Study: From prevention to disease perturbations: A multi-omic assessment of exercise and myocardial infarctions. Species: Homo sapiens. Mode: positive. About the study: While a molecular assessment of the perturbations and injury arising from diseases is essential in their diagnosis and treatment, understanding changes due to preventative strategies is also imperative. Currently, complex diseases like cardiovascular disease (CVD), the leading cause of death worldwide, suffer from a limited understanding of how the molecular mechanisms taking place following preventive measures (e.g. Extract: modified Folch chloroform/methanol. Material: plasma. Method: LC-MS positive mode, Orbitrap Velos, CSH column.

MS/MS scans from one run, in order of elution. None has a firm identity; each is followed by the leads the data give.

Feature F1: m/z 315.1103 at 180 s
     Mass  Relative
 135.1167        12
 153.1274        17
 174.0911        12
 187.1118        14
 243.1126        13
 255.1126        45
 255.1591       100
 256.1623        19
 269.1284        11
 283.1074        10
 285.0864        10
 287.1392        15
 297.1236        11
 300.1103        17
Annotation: Neutral losses: C2H8NO4P to 174.0911. Low-mass fragments fit 153.1274 C10H17O+, 135.1167 C10H15+. Formula: undetermined. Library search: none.

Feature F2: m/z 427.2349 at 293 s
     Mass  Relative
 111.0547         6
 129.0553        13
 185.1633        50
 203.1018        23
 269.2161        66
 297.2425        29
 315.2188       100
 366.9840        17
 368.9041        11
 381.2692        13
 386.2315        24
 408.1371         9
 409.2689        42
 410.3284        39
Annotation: Low-mass fragments fit 129.0553 C6H9O3+, 111.0547 C5H7N2O+. Formula: undetermined. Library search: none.

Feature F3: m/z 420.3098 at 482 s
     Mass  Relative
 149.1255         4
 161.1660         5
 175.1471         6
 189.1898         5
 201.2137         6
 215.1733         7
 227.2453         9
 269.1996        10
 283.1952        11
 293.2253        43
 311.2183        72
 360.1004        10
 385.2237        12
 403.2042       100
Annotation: Ion formula probably C25H42NO4+. Much of the strong signal is not assigned to this ion.

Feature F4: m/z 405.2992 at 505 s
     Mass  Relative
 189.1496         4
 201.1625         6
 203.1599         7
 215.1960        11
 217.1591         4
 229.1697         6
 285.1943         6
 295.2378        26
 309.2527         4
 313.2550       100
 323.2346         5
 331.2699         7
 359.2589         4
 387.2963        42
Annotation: Ion formula probably C25H41O4+.

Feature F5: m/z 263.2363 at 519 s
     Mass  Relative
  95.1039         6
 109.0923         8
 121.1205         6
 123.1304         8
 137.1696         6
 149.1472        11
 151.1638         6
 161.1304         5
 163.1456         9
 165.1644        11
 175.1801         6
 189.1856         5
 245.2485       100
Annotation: Ion formula C18H31O+; adduct and structure open. A better scan would help confirm this. Much of the strong signal is not assigned to this ion.

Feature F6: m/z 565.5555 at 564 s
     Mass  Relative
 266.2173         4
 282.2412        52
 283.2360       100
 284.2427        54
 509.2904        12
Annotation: Ion formula probably C36H71N2O2+. What was isolated is the M+2 isotope of that ion.

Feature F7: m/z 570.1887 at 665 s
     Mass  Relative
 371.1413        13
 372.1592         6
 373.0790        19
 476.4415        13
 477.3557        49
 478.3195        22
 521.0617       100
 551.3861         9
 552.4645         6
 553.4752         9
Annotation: Ion formula probably C28H32N3O8S+. A better scan would help confirm this. Much of the strong signal is not assigned to this ion.

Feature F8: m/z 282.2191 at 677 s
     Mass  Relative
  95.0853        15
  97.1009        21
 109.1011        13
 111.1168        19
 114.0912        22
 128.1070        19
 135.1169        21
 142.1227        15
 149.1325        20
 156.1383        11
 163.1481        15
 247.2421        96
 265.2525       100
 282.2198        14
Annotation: Low-mass fragments fit 163.1481 C12H19+, 156.1383 C9H18NO+, 149.1325 C11H17+, 142.1227 C8H16NO+, 135.1169 C10H15+, 128.1070 C7H14NO+, 114.0912 C6H12NO+, 111.1168 C8H15+, 109.1011 C8H13+, 97.1009 C7H13+, 95.0853 C7H11+. Formula: undetermined. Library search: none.

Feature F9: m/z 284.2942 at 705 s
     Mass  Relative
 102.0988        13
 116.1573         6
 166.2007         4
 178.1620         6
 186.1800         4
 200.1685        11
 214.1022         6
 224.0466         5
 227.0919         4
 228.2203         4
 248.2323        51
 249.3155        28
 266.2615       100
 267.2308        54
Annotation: Ion formula C18H38NO+; adduct and structure open.

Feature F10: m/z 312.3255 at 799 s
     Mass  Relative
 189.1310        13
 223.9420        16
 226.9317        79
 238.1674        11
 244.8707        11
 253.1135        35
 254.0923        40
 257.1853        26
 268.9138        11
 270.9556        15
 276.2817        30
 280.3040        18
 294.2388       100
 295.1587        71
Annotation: Ion formula probably C20H42NO+. Much of the strong signal is not assigned to this ion.

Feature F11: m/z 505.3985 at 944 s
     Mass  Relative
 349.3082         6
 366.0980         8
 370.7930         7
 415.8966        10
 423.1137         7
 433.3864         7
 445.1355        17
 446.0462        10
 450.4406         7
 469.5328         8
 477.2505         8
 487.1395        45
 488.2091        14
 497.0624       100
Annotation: Reads as siloxane background ion. A better scan would help confirm this. Confidence 0.93.

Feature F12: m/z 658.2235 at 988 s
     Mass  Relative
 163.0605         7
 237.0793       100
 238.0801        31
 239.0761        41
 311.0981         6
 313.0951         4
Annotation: Ranked ion formulas (unconfirmed): C34H37NNaO11+, score 0.28. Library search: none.

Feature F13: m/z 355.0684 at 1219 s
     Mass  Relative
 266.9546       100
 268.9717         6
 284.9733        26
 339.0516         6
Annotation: Reads as inorganic or metal-containing ion. Confidence 0.65.

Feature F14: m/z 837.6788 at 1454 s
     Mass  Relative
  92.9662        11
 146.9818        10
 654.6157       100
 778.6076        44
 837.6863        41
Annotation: Probably SM 42:1;O2, C47H95N2O6P, as [M+Na]+. Confidence 0.82.
Annotated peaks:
  837.6863 C47H95N2NaO6P+ precursor
  778.6076 C44H86NNaO6P+ (loss of C3H9N)
  146.9818 C2H5NaO4P+

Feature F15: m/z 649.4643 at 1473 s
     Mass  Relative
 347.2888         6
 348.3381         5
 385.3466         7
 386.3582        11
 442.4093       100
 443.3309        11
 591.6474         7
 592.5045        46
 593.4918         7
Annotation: Ion formula probably C42H64O3P+. What was isolated is the M+2 isotope of that ion.
